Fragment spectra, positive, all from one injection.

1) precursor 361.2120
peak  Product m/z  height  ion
1  57.0706  12  C4H9+
2  74.0970  100  C4H12N+
3  169.1988  2
4  182.0966  3
5  221.8500  13
6  303.3240  3
Call: Best ion formula, uncertain: C20H29N2O4+. Estimated probability 0.83. Retention time: 3.8 min.

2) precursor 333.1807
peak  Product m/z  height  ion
1  165.0708  8  C13H9+
2  182.0963  100  C13H12N+
3  210.0914  37
4  220.0072  23
5  220.0349  19
6  242.1177  49  C15H16NO2+ loss of C3H9NO2
Call: Best ion formula, uncertain: C18H25N2O4+. Estimated probability 0.66. Retention time: 3.8 min.

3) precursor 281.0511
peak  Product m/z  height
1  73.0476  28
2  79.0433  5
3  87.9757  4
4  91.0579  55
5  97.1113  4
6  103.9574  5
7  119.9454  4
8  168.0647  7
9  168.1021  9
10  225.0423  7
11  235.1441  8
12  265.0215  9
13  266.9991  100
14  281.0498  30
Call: Reads as siloxane background ion. Estimated probability 0.95. Retention time: 3.9 min.

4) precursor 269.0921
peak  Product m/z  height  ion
1  157.9597  1
2  185.0707  13  C11H9N2O+ loss of C4H4O2
3  213.0649  2
4  222.8672  1
5  223.0611  2
6  223.0865  100  C14H11N2O+ loss of CH2O2
7  223.1067  1
8  223.1121  3
9  223.8766  4
10  251.0511  2
11  251.0813  62  C15H11N2O2+ loss of H2O
12  269.0920  37  C15H13N2O3+ precursor
Call: [M+H]+ of C15H12N2O3; best candidate, uncertain: 4-oxo-4-(9H-pyrido[3,4-b]indol-1-yl)butanoic acid, O=C(O)CCC(=O)c1nccc2c1[nH]c1ccccc12. Estimated probability 0.54. Retention time: 3.9 min.
Ranked candidates for C15H12N2O3 [M+H]+: 4-oxo-4-(9H-pyrido[3,4-b]indol-1-yl)butanoic acid, O=C(O)CCC(=O)c1nccc2c1[nH]c1ccccc12 0.54; something else 0.46

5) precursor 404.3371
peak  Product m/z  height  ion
1  53.8035  4
2  57.0705  10  C4H9+
3  68.1839  4
4  74.0970  100  C4H12N+
5  181.6114  4
6  219.2780  13
7  219.3048  24
8  219.7048  4
Call: Best ion formula, uncertain: C22H46NO5+. Estimated probability 0.83. Retention time: 4.1 min.
Ranked candidates for C22H42O5 [M+NH4]+: dodecyl 2-[2-(2-methylpentoxy)-2-oxoethoxy]acetate, CCCCCCCCCCCCOC(=O)COCC(=O)OCC(C)CCC 0.08; hexyl 2-(2-dodecoxy-2-oxoethoxy)acetate, CCCCCCCCCCCCOC(=O)COCC(=O)OCCCCCC 0.05; hexadecyl 2,4-dihydroxy-2-methyl-3-oxopentanoate, CCCCCCCCCCCCCCCCOC(=O)C(C)(O)C(=O)C(C)O 0.03; something else 0.84

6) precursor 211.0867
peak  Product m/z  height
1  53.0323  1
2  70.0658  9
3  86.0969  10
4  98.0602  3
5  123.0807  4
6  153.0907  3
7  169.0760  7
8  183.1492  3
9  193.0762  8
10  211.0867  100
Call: Ion formula C13H11N2O+; adduct and structure open. Retention time: 4.1 min.

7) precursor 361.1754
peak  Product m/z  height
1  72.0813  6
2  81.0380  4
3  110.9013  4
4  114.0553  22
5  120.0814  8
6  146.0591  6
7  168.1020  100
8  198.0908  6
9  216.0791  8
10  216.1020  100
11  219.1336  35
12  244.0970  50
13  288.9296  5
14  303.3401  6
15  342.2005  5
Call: Formula candidates: C19H25N2O5+ (74% of fragment height). If right, neutral C19H24N2O5, [M+H]+. If C19H25N2O5+: fragments: 244.0970 C14H14NO3+, 219.1336 C9H19N2O4+, 216.1020 C13H14NO2+, 198.0908 C13H12NO+, 168.1020 C9H14NO2+, 120.0814 C8H10N+, 114.0553 C5H8NO2+, 72.0813 C4H10N+. Retention time: 4.0 min.

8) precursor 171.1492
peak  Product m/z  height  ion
1  55.0549  10  C4H7+
2  66.9378  2
3  72.0450  92  C3H6NO+ loss of C6H13N
4  77.0103  2
5  83.0861  24  C6H11+ loss of C3H8N2O
6  89.0714  100  C3H9N2O+ loss of C6H10
7  92.0502  2
8  100.1124  14  C6H14N+ loss of C3H5NO
9  100.1192  3
10  144.9590  2
11  148.9780  2
12  167.9850  2
13  171.1492  86  C9H19N2O+ precursor
Call: Ion C9H19N2O+, likely [M+H]+ of C9H18N2O; structure open. Estimated probability 0.90. Retention time: 3.8 min.
Ranked candidates for C9H18N2O [M+H]+: 3-Cyclohexyl-1,1-dimethylurea, CN(C)C(=O)NC1CCCCC1 0.28; something else 0.72

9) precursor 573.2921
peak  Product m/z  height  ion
1  70.0658  100  C4H8N+
2  72.0814  31  C4H10N+
3  116.1375  2
4  204.2185  2
5  263.1388  47  C14H19N2O3+
6  286.9698  3
7  520.9272  3
Call: Ion C29H41N4O8+, likely [M+H]+ of C29H40N4O8; structure open. Another ion of the same compound would help confirm this. Estimated probability 0.88. Retention time: 3.9 min.

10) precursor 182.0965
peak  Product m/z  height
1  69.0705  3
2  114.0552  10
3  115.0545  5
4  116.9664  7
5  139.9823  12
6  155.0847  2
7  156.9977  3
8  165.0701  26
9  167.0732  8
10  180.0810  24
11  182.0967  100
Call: Ion formula C13H12N+; adduct and structure open. Retention time: 3.8 min.

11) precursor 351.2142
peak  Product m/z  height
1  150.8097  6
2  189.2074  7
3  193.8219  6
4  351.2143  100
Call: Best ion formula, uncertain: C18H32NaO5+. Another ion of the same compound would help confirm this. Retention time: 3.9 min.

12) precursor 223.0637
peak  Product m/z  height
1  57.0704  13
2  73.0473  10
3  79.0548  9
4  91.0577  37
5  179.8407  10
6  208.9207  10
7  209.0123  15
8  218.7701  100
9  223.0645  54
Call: Reads as siloxane background ion. A better scan would help confirm this. Estimated probability 0.93. Retention time: 3.8 min.

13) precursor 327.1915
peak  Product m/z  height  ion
1  69.0705  5  C5H9+
2  70.0657  7  C4H8N+
3  72.0811  5  C4H10N+
4  86.0970  8  C5H12N+
5  114.0552  46  C5H8NO2+
6  116.0709  27  C5H10NO2+
7  126.0556  2
8  133.8533  2
9  140.1082  2
10  146.0967  4
11  165.0701  5  C13H9+
12  168.1020  100  C9H14NO2+
13  182.0969  14  C13H12N+
14  182.1176  29  C10H16NO2+
15  196.0967  7  C10H14NO3+
16  205.1962  2
17  210.0913  30  C14H12NO+
18  210.1117  4
19  218.7570  6
20  218.7830  14
21  253.1350  5
22  281.1299  3
Call: Best ion formula, uncertain: C16H27N2O5+. Estimated probability 0.61. Retention time: 3.9 min.

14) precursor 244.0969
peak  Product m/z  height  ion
1  53.0209  2
2  68.0501  9  C4H6N+
3  75.9814  2
4  80.0499  6  C5H6N+
5  91.0547  18  C7H7+ benzyl/tropylium
6  103.0547  19  C8H7+
7  105.0702  17  C8H9+
8  107.0492  12  C7H7O+
9  120.0449  3
10  131.0492  33  C9H7O+
11  143.0858  3
12  149.0592  4  C9H9O2+ loss of C5H5NO
13  153.0701  4  C12H9+ loss of C2H5NO3
14  168.0808  15  C12H10N+ loss of C2H4O3
15  170.0964  100  C12H12N+ loss of C2H2O3
16  180.0805  5  C13H10N+ loss of CH2O2 + H2O
17  198.0913  58  C13H12NO+ loss of CH2O2
18  202.2603  2
19  216.1020  44  C13H14NO2+ loss of CO
20  219.9303  13
Call: Likely 2-(2-formylpyrrol-1-yl)-3-phenylpropanoic acid, O=Cc1cccn1C(Cc1ccccc1)C(=O)O (C14H13NO3, [M+H]+). Estimated probability 0.71. Retention time: 4.0 min.
Ranked candidates for C14H13NO3 [M+H]+: 2-(2-formylpyrrol-1-yl)-3-phenylpropanoic acid, O=Cc1cccn1C(Cc1ccccc1)C(=O)O 0.71; O=C(O)C1=CCC2C(Cc3ccccc3)C(=O)N12 0.04; something else 0.25

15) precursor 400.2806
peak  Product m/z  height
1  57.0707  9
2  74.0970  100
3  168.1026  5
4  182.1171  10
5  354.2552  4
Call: By mass alone: 74.0970 C4H12N+. Formula candidates: C20H38N3O5+ (60% of fragment height). Retention time: 4.0 min.

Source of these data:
Organisms in the study include: Botrytis cinerea, Bacillus subtilis
Mass spectrometer: Q Exactive HF
Study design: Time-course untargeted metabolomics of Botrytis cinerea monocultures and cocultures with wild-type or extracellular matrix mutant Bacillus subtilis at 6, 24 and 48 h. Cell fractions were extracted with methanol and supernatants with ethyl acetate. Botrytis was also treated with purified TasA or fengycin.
Method: C18 LC-MS positive mode, Q Exactive HF, DDA
Study: Botrytis-Bacillus - Interaction
Accession: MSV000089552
